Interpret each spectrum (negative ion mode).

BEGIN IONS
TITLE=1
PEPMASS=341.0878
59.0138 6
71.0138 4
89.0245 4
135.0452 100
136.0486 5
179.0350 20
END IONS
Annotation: Losses from the precursor: C6H10O5 to 179.0350. Fragment formulas: 179.0350 C9H7O4-, 135.0452 C8H7O2-, 59.0138 C2H3O2-. [M-H]- of C15H18O9; probably Caffeic acid 3-glucoside, O=C(O)C=Cc1ccc(O)c(OC2OC(CO)C(O)C(O)C2O)c1 or a near isomer. Class: Organooxygen compounds. CE 27.5.
Structure candidates for C15H18O9 [M-H]-, most likely first: Glucocaffeic acid, O=C(O)C=Cc1ccc(OC2OC(CO)C(O)C(O)C2O)c(O)c1 (0.10); Caffeic acid hexoside, O=C(C=Cc1ccc(O)c(O)c1)OC1OC(CO)C(O)C(O)C1O (0.10); Caffeic acid 3-glucoside, O=C(O)C=Cc1ccc(O)c(OC2OC(CO)C(O)C(O)C2O)c1 (0.06); not listed (0.74)

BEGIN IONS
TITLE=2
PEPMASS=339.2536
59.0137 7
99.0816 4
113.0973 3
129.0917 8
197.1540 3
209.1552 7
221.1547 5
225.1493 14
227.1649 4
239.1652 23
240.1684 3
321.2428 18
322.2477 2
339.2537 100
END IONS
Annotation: Losses from the precursor: H2O to 321.2428. Fragments: 239.1652 C14H23O3-, 129.0917 C7H13O2-, 59.0137 C2H3O2-. C20H35O4-; most likely C20H36O4 as [M-H]-. No structure assigned. Class: Fatty Acyls. CE 27.5.

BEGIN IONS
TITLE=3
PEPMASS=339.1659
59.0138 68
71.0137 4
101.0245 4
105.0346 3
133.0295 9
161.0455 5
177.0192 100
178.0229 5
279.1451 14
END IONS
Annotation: Losses from the precursor: C2H4O2 to 279.1451. Fragments with one fitting formula: 59.0138 C2H3O2-. CE 27.5.

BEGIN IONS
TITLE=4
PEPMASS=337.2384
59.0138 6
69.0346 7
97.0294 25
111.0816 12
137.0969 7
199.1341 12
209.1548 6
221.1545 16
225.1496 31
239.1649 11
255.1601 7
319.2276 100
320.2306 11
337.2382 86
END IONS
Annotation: Losses from the precursor: H2O to 319.2276. Peaks explained: 225.1496 C13H21O3-, 221.1545 C14H21O2-, 97.0294 C5H5O2-. Ion formula C20H33O4-; adduct and structure open. CE 27.5.

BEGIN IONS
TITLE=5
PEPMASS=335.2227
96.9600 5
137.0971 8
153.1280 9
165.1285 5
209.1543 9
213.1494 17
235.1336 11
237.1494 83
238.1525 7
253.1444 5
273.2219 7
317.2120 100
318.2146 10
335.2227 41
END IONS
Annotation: Losses from the precursor: H2O to 317.2120. Fragment formulas: 237.1494 C14H21O3-, 213.1494 C12H21O3-, 153.1280 C10H17O-, 137.0971 C9H13O-. Ion formula C20H31O4-; adduct and structure open. CE 27.5.

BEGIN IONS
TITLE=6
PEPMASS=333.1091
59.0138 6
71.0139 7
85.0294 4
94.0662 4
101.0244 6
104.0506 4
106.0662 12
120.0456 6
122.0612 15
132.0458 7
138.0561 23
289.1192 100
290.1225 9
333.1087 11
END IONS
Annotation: Losses from the precursor: CO2 to 289.1192. Assigned ions: 138.0561 C7H8NO2-, 122.0612 C7H8NO-, 106.0662 C7H8N-. C16H17N2O6-; most likely C16H18N2O6 as [M-H]-. No structure assigned. CE 27.5.

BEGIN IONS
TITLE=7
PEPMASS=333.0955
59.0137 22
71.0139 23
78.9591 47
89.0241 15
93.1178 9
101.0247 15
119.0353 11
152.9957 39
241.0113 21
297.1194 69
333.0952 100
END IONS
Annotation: Losses from the precursor: HCl to 297.1194. Fragments with one fitting formula: 119.0353 C4H7O4-, 101.0247 C4H5O3-, 71.0139 C3H3O2-, 59.0137 C2H3O2-. CE 27.5.

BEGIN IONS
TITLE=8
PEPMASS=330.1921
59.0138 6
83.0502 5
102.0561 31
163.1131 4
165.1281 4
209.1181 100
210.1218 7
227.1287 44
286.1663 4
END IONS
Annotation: Fragments: 227.1287 C12H19O4-, 209.1181 C12H17O3-, 102.0561 C4H8NO2-. Tentative composition C16H28NO6-. CE 27.5.

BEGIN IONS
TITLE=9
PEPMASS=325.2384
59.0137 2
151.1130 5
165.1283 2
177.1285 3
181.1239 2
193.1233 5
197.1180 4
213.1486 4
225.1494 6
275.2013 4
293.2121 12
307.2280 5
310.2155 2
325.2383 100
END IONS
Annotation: Losses from the precursor: H2O to 307.2280, CH4O to 293.2121. Ion formula C19H33O4-; adduct and structure open. CE 27.5.

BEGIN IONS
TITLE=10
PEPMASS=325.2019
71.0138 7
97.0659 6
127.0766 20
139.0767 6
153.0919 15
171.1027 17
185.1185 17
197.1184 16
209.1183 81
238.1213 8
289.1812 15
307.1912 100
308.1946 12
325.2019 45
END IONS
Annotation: Losses from the precursor: H2O to 307.1912, 2 H2O to 289.1812. Peaks explained: 209.1183 C12H17O3-, 197.1184 C11H17O3-, 185.1185 C10H17O3-, 171.1027 C9H15O3-, 153.0919 C9H13O2-, 127.0766 C7H11O2-. C18H29O5-; most likely C18H30O5 as [M-H]-. No structure assigned. CE 27.5.

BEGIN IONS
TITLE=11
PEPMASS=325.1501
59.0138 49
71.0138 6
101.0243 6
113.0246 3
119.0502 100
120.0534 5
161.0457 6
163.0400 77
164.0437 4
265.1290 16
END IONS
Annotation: Losses from the precursor: C2H4O2 to 265.1290. Fragments: 163.0400 C9H7O3-, 119.0502 C8H7O-, 59.0138 C2H3O2-. C13H25O9-; most likely C11H22O7 as [M+CH3COO]-. No structure assigned. CE 27.5.

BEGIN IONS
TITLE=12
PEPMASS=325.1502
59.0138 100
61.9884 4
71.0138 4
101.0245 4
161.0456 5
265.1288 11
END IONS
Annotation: Losses from the precursor: C2H4O2 to 265.1288. Fragments: 161.0456 C6H9O5-, 59.0138 C2H3O2-. C13H25O9-; most likely C11H22O7 as [M+CH3COO]-. No structure assigned. CE 27.5.

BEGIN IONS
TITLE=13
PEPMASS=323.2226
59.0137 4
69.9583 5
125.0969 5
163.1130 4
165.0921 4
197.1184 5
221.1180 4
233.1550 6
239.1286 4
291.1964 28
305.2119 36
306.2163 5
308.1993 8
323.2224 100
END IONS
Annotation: Losses from the precursor: H2O to 305.2119, CH4O to 291.1964. Fragments: 239.1286 C13H19O4-, 233.1550 C15H21O2-, 197.1184 C11H17O3-, 163.1130 C11H15O-, 125.0969 C8H13O-, 59.0137 C2H3O2-. C19H31O4-; most likely C19H32O4 as [M-H]-. No structure assigned. CE 27.5.

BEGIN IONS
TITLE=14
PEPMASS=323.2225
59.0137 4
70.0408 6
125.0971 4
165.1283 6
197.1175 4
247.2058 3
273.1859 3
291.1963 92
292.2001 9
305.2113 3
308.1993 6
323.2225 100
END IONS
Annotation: Losses from the precursor: CH4O to 291.1963. Peaks explained: 165.1283 C11H17O-, 125.0971 C8H13O-, 59.0137 C2H3O2-. C19H31O4-; most likely C19H32O4 as [M-H]-. No structure assigned. CE 27.5.

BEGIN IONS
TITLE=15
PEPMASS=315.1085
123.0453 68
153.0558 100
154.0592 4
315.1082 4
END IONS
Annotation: Losses from the precursor: C6H10O5 to 153.0558. Main product ions: 153.0558 C8H9O3-, 123.0453 C7H7O2-. [M-H]- of C14H20O8; a weak lead is Cimidahurinine, OCCc1ccc(O)c(OC2OC(CO)C(O)C(O)C2O)c1 or something close to it. Class: Organooxygen compounds. CE 27.5.
Structure candidates for C14H20O8 [M-H]-, most likely first: 2-Hydroxy-4-(2-hydroxyethyl)phenyl-beta-D-glucopyranoside, OCCc1ccc(OC2OC(CO)C(O)C(O)C2O)c(O)c1 (0.10); Cimidahurinine, OCCc1ccc(O)c(OC2OC(CO)C(O)C(O)C2O)c1 (0.05); not listed (0.85)

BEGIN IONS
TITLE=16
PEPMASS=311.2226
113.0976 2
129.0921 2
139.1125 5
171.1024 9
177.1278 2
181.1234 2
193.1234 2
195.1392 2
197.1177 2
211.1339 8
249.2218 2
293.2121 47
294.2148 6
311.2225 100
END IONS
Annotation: Losses from the precursor: H2O to 293.2121. Assigned ions: 211.1339 C12H19O3-, 171.1024 C9H15O3-. Ion formula C18H31O4-; adduct and structure open. CE 27.5.

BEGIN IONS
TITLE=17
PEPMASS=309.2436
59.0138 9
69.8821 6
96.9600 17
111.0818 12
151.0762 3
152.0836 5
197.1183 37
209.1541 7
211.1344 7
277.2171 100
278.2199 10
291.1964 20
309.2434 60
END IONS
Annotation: Losses from the precursor: CH4O to 277.2171. Main product ions: 197.1183 C11H17O3-, 111.0818 C7H11O-. C19H33O3-; most likely C19H34O3 as [M-H]-. No structure assigned. CE 27.5.

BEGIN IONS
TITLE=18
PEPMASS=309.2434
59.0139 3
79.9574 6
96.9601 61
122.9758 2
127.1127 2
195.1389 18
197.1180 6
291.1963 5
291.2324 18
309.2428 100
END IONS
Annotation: Assigned ions: 197.1180 C11H17O3-, 195.1389 C12H19O2-, 59.0139 C2H3O2-. C19H33O3-; most likely C19H34O3 as [M-H]-. No structure assigned. CE 27.5.

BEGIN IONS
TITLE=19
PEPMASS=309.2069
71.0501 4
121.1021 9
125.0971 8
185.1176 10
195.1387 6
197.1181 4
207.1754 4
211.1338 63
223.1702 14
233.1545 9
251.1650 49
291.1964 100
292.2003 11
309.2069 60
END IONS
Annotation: Losses from the precursor: H2O to 291.1964. Assigned ions: 233.1545 C15H21O2-, 223.1702 C14H23O2-, 211.1338 C12H19O3-, 121.1021 C9H13-. Ion formula C18H29O4-; adduct and structure open. CE 27.5.

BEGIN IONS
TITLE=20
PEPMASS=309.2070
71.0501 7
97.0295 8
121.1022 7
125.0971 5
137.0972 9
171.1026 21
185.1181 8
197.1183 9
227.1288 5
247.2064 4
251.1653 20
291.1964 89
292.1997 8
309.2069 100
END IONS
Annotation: Losses from the precursor: H2O to 291.1964. Main product ions: 251.1653 C15H23O3-, 197.1183 C11H17O3-, 171.1026 C9H15O3-. Ion formula C18H29O4-; adduct and structure open. CE 27.5.

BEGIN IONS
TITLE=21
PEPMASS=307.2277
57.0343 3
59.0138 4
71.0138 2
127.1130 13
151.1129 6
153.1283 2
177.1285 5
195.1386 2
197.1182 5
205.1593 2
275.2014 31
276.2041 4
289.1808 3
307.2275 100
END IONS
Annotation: Losses from the precursor: CH4O to 275.2014. Main product ions: 151.1129 C10H15O-, 127.1130 C8H15O-. C19H31O3-; most likely C19H32O3 as [M-H]-. No structure assigned. CE 27.5.

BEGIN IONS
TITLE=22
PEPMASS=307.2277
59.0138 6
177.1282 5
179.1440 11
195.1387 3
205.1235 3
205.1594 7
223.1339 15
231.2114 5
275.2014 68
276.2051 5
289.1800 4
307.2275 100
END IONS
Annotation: Losses from the precursor: CH4O to 275.2014. Main product ions: 223.1339 C13H19O3-, 205.1594 C14H21O-, 179.1440 C12H19O-. C19H31O3-; most likely C19H32O3 as [M-H]-. No structure assigned. CE 27.5.

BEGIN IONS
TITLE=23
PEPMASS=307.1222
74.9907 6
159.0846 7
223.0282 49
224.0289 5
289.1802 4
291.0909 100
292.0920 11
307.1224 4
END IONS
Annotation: Candidate ion formulas, none certain: C13H23O6S- (62% of fragment height); C16H20ClN2O2- (48% of fragment height). Top candidate: [M-H]- of C13H24O6S. Assuming C13H23O6S-: assigned ions: 291.0909 C12H19O6S-, 223.0282 C7H11O6S-, 159.0846 C8H15OS-. CE 27.5.

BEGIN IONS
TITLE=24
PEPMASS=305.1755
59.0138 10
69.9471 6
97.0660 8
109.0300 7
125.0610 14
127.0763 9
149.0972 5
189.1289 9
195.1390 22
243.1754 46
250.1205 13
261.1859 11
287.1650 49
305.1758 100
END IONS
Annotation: Losses from the precursor: H2O to 287.1650, CO2 to 261.1859. Peaks explained: 261.1859 C17H25O2-, 243.1754 C17H23O-, 195.1390 C12H19O2-, 127.0763 C7H11O2-, 125.0610 C7H9O2-, 59.0138 C2H3O2-. Ion formula C18H25O4-; adduct and structure open. CE 27.5.

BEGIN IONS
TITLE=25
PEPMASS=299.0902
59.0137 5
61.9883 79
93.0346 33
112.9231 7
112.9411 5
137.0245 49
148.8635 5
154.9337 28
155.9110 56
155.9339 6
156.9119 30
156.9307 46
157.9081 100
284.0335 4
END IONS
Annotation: Fragments with one fitting formula: 137.0245 C7H5O3-, 93.0346 C6H5O-, 59.0137 C2H3O2-. CE 27.5.

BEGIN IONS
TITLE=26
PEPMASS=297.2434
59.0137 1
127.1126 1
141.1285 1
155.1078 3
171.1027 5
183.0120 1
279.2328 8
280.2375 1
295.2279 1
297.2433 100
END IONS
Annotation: Losses from the precursor: H2O to 279.2328. Main product ions: 171.1027 C9H15O3-, 155.1078 C9H15O2-. Ion formula C18H33O3-; adduct and structure open. Class: Fatty Acyls. CE 27.5.

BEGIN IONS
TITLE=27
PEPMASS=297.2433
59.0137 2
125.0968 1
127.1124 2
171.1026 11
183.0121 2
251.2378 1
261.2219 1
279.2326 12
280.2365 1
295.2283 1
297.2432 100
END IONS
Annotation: Losses from the precursor: H2O to 279.2326. Fragment formulas: 171.1026 C9H15O3-, 127.1124 C8H15O-, 125.0968 C8H13O-, 59.0137 C2H3O2-. Ion formula C18H33O3-; adduct and structure open. CE 27.5.

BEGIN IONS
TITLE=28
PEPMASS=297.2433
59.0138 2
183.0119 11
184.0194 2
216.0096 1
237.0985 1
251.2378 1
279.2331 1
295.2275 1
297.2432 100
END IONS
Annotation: Losses from the precursor: H2O to 279.2331, CH2O2 to 251.2378. Assigned ions: 279.2331 C18H31O2-, 59.0138 C2H3O2-. Ion formula C18H33O3-; adduct and structure open. CE 27.5.

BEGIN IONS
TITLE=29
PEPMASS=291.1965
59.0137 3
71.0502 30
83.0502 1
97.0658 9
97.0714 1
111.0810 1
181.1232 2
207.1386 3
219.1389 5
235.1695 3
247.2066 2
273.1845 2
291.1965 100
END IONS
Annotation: Fragments: 97.0658 C6H9O-, 71.0502 C4H7O-. Likely the lipid FA 18:4;O (C18H28O3, [M-H]-). CE 27.5.

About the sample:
Organism listed for the study: Boehmeria nivea
Instrument: Q Exactive
Data set: Reference metabolome of Boehmeria nivea, several tissues, redundant spectra removed
